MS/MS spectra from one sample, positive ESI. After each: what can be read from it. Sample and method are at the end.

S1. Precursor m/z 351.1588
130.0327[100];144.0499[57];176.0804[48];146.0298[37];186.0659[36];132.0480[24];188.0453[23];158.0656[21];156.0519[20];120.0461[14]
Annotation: Formula: undetermined. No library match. Elutes at 3.3 min.

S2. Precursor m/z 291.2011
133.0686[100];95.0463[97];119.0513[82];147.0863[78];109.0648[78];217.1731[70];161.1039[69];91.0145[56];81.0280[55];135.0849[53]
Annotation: Formula: undetermined. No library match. Elutes at 3.9 min.

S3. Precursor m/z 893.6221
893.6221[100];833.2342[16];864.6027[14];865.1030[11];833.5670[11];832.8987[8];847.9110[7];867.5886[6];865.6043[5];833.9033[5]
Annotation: Formula: undetermined. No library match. Elutes at 8.1 min.

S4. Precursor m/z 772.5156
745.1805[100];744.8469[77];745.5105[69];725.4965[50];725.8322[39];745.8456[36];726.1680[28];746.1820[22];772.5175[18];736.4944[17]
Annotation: Losses from the precursor: 2 H2O to 736.4944. Formula: undetermined. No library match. Elutes at 9.2 min.

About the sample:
Source: Paenibacillus
Acquired on: impact HD
Time: 96 h
Material: bacterial culture extract
Treatment: no additive
Medium: Nutrient Broth
Study: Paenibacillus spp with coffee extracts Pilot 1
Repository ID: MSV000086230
